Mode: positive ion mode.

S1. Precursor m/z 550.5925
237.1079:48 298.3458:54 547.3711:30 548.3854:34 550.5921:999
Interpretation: Ion formula C37H76NO+; adduct and structure open. RT 10.1 min.

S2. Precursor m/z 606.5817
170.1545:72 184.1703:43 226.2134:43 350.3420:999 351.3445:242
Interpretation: Ion formula probably C39H76NO3+. Confidence 0.55. RT 8.8 min.
Peak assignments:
- 170.1545 = C10H20NO+
- 184.1703 = C11H22NO+
- 350.3420 = C23H44NO+

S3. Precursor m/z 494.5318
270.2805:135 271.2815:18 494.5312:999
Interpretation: Ion formula probably C33H68NO+. This scan alone may not settle the call. RT 9.6 min.

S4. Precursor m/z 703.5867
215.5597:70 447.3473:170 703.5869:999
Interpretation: Ion formula probably C42H80NaO6+. This scan alone may not settle the call. RT 10.7 min.

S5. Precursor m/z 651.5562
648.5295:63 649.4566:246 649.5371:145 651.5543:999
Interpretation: Ion formula probably C40H75O6+. This ion alone may not settle the call. RT 8.6 min.

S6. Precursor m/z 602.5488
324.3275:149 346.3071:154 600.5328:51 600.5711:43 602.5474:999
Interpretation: Ion formula probably C37H73NNaO3+. RT 9.7 min.

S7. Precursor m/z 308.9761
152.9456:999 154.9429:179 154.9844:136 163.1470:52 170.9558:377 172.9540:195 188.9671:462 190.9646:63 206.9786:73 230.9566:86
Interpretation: Reads as inorganic or metal-containing ion. Confidence 0.80. RT 12.1 min.

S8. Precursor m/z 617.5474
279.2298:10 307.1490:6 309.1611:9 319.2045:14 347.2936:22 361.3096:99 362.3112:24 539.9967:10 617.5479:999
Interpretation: Ion formula probably C38H74NaO4+. This scan alone may not settle the call. RT 10.9 min.

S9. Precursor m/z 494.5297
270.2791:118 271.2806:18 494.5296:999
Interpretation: C33H68NO+; most likely C33H67NO as [M+H]+. No structure assigned. Confidence 0.95. RT 9.6 min.
Peak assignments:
- 270.2791 = C17H36NO+
- 494.5296 = C33H68NO+ (precursor)
Possible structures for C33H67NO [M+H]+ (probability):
- CCCCCCCCCCCCCCCCNC(=O)CCCCCCCCCCCCCCCC (in silico) (0.18)
- something else (0.82)

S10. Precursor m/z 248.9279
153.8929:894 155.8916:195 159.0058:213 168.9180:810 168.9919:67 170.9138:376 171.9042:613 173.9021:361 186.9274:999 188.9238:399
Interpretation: Reads as inorganic or metal-containing ion. Confidence 0.80. RT 12.0 min.

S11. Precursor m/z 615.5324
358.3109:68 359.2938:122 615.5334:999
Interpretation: Ion formula C38H72NaO4+; adduct and structure open. This ion alone may not settle the call. RT 9.7 min.

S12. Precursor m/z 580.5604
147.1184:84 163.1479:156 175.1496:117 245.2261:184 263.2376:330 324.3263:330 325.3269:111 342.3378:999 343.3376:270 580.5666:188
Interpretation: Small ions: 163.1479 C12H19+. No confident formula. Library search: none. RT 9.2 min.

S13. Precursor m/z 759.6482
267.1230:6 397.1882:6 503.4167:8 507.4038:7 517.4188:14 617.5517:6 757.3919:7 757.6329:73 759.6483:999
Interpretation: Ion formula probably C46H88NaO6+. This scan alone may not settle the call. RT 11.0 min.

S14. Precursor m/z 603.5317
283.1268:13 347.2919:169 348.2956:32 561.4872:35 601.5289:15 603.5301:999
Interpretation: Tentatively 2-icosanoyloxyheptadecanoic acid, CCCCCCCCCCCCCCCCCCCC(=O)OC(CCCCCCCCCCCCCCC)C(=O)O or a related isomer (C37H72O4, [M+Na]+). This ion alone may not settle the call. Confidence 0.51. RT 10.0 min.
Peak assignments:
- 347.2919 = C21H40NaO2+
- 603.5301 = C37H72NaO4+ (precursor)

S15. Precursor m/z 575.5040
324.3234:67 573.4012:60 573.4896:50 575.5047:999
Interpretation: Ion formula probably C37H67O4+. RT 9.1 min.

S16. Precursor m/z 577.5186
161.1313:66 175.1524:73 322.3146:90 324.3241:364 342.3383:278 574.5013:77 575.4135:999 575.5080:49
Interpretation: Ion formula C37H69O4+; adduct and structure open. This scan alone may not settle the call. Some main peaks are unassigned, so the spectrum may be mixed. RT 8.8 min.

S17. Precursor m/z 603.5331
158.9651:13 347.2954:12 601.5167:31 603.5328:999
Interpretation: Ion formula probably C37H72NaO4+. RT 11.1 min.

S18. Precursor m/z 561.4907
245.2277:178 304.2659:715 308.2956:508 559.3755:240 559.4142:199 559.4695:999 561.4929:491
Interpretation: Ion formula probably C36H65O4+. This scan alone may not settle the call. RT 8.3 min.

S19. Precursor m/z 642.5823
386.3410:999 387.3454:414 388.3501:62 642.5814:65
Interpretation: Ion formula probably C42H76NO3+. Confidence 0.71. RT 10.9 min.
Peak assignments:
- 386.3410 = C26H44NO+
- 642.5814 = C42H76NO3+ (precursor)

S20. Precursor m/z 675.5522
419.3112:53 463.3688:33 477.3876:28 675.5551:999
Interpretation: Ion formula probably C40H76NaO6+. This scan alone may not settle the call. RT 9.2 min.

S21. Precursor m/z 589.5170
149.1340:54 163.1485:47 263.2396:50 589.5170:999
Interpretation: Ion formula probably C36H70NaO4+. RT 9.8 min.

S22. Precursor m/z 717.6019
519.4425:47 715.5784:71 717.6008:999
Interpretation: Ion formula C43H82NaO6+; adduct and structure open. This scan alone may not settle the call. RT 10.6 min.

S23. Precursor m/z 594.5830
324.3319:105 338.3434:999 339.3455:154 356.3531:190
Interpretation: Ion formula probably C38H76NO3+. RT 9.5 min.

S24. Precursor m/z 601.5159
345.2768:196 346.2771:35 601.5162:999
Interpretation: Tentatively 9-[(Z)-octadec-9-enoyl]oxynonadecanoic acid, CCCCCCCCC=CCCCCCCCC(=O)OC(CCCCCCCCCC)CCCCCCCC(=O)O or a related isomer (C37H70O4, [M+Na]+). This ion alone may not settle the call. Confidence 0.51. RT 9.2 min.
Peak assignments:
- 345.2768 = C21H38NaO2+
- 601.5162 = C37H70NaO4+ (precursor)

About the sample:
Mass spectrometer: maXis
Study design: Synthetic mixtures of acyl esters were made by esterification with fatty acids of different chain lengths and analysed by LC-MS/MS to create reference MS/MS spectra. These spectra support reverse metabolomics searches of public data. No biological comparison is designed.
Run type: standard
Material: synthetic acyl ester mixture with fatty acid C16:0
Method: LC-MS/MS, maXis Q-ToF, positive mode
Title: Synthetic mixtures of acyl esters
Accession: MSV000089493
